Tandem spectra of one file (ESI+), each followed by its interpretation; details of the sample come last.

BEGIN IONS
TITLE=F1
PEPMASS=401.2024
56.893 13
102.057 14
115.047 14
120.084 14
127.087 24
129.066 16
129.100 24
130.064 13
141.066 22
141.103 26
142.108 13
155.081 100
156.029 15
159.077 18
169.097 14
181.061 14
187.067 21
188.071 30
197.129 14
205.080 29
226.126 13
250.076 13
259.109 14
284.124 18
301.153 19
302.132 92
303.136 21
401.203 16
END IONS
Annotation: Fragments with one fitting formula: 141.103 C7H13N2O+, 127.087 C6H11N2O+. Observed at 1.9 min.

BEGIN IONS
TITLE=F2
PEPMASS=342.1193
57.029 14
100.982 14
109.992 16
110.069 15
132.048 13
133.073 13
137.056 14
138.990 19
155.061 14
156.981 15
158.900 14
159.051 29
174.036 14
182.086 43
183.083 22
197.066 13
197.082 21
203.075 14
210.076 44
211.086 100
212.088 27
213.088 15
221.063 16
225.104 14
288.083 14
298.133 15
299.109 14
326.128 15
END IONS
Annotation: Precursor loses C5H8O4 to 210.076. Observed at 4.7 min.

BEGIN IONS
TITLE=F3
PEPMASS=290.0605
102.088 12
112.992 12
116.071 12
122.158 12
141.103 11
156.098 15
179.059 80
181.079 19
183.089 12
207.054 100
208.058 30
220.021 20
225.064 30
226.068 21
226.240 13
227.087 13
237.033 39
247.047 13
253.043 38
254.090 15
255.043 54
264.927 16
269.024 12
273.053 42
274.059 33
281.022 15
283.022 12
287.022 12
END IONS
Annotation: Not annotated. Observed at 4.8 min.

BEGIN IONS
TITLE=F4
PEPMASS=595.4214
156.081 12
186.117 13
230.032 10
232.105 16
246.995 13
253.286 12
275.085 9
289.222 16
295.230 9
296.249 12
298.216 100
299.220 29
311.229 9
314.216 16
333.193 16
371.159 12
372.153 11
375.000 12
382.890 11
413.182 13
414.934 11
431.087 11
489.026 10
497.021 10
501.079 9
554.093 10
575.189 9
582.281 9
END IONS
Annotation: Best ion formula, uncertain: C40H55N2O2+. A better scan would help confirm this. Observed at 6.6 min.

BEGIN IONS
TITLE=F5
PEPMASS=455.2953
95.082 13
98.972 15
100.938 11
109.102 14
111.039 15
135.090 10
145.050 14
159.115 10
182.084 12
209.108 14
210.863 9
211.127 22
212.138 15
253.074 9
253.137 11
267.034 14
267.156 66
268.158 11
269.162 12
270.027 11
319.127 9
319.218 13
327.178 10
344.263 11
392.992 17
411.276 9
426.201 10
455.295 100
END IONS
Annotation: Best ion formula, uncertain: C23H44NaO7+. A better scan would help confirm this. Observed at 7.5 min.

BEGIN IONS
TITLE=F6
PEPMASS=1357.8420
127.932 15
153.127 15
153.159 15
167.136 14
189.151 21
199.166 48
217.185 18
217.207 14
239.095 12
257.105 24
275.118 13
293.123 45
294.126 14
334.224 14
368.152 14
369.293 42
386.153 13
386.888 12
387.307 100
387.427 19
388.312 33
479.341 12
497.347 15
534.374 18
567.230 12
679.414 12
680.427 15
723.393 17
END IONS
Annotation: Best ion formula, uncertain: C68H125O26+. A better scan would help confirm this. Much of the strong signal is not assigned to this ion. Observed at 7.6 min.

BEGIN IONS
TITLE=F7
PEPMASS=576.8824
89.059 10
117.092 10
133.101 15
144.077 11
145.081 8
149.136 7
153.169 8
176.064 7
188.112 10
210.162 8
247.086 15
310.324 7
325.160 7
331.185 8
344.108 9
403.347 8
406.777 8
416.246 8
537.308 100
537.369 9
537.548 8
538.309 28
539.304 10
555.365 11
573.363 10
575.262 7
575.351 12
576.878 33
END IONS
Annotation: Fragments with one fitting formula: 133.101 C10H13+, 117.092 C6H13O2+, 89.059 C4H9O2+. Observed at 9.6 min.

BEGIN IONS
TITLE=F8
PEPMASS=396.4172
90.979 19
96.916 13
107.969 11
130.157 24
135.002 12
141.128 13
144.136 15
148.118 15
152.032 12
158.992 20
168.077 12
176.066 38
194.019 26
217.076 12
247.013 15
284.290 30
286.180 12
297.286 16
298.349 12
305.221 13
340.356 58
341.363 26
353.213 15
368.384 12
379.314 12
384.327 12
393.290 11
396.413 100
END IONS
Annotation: Precursor loses C2H4 to 368.384, C4H8 to 340.356. Observed at 12.1 min.

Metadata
Organism listed for the study: Homo sapiens
Mass spectrometer: maXis
Study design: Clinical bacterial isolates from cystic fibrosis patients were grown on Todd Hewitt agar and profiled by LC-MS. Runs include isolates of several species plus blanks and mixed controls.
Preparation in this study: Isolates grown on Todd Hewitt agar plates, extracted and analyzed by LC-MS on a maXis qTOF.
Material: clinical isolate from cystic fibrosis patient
Medium: Todd Hewitt agar
Data set: CF Strains Todd Hewitt Agar
